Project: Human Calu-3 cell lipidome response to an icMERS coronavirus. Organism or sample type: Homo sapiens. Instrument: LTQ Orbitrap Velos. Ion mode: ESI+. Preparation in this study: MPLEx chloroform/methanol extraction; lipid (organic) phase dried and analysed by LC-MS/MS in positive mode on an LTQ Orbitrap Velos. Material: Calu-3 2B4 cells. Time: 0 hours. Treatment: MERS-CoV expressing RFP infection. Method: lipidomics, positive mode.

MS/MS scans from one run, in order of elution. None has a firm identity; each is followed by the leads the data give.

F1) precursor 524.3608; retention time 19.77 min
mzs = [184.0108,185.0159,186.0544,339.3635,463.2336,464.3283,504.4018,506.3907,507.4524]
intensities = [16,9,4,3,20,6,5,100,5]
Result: Ion formula probably C26H53NO7P+. What was isolated is the M+2 isotope of that ion.

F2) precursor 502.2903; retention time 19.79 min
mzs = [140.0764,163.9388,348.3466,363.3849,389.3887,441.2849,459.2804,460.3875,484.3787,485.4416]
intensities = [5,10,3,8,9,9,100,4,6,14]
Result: Composition C23H46NNaO7P+; not identified further. A better scan would help confirm this.

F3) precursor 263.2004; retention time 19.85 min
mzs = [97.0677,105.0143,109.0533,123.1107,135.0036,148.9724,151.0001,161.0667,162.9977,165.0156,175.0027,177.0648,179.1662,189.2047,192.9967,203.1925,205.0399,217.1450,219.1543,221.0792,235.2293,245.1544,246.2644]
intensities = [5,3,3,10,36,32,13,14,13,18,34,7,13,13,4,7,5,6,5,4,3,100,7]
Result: Composition C17H27O2+; not identified further. A better scan would help confirm this. Some main peaks are unassigned, so the spectrum may be mixed.

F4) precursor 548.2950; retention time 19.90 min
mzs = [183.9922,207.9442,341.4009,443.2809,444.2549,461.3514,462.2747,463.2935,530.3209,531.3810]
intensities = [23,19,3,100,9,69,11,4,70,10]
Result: Composition C24H48NNaO9P+; not identified further. A better scan would help confirm this. Some main peaks are unassigned, so the spectrum may be mixed.

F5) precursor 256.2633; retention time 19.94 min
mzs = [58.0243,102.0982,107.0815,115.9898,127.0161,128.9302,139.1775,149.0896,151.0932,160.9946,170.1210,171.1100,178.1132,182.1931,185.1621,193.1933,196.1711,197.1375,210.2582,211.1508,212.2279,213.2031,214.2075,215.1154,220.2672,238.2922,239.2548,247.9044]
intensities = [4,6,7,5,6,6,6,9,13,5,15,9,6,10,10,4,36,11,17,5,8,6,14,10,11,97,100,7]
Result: Losses from the precursor: CH2O2 to 210.2582.

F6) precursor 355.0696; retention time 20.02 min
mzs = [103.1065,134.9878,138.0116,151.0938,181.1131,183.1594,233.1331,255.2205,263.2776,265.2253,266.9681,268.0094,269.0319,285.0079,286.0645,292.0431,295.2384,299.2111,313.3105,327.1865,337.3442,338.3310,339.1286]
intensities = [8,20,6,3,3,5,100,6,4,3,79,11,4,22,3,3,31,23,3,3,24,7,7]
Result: Reads as siloxane background ion. A better scan would help confirm this.

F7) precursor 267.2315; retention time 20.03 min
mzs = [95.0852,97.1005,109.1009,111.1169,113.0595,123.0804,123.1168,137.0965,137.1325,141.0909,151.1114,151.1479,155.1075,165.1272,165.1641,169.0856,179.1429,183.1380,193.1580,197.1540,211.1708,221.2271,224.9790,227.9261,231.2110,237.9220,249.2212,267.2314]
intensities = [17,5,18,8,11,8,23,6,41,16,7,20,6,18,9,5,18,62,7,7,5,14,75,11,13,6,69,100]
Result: Ion C17H31O2+, likely [M+H]+ of C17H30O2; structure open.
Fragment ions: 267.2314 precursor; 249.2212 C17H29O+ (H2O lost); 231.2110 C17H27+ (2 H2O lost); 221.2271 C16H29+ (CH2O2 lost); 197.1540 C12H21O2+ (C5H10 lost); 193.1580 C13H21O+ (C4H10O lost); 183.1380 C11H19O2+ (C6H12 lost); 179.1429 C12H19O+ (C5H12O lost); 165.1641 C12H21+; 165.1272 C11H17O+; 155.1075 C9H15O2+; 151.1479 C11H19+; 151.1114 C10H15O+; 141.0909 C8H13O2+; 137.1325 C10H17+; 137.0965 C9H13O+; 123.1168 C9H15+; 123.0804 C8H11O+; 113.0595 C6H9O2+; 111.1169 C8H15+; 109.1009 C8H13+; 97.1005 C7H13+; 95.0852 C7H11+
Ranked candidates for C17H30O2 [M+H]+: 4-dodecyl-2-methyl-2H-furan-5-one, CCCCCCCCCCCCC1=CC(C)OC1=O: 22%; Capensifuranone, CCCC(C)CC(C)CC(C)C1OC(=O)C(C)=C1C: 7%; 2-heptyl-4-hexyl-2H-furan-5-one, CCCCCCCC1C=C(CCCCCC)C(=O)O1: 6%; something else: 65%

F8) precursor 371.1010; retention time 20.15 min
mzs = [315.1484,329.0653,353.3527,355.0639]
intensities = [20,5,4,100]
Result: Reads as siloxane background ion. A better scan would help confirm this.
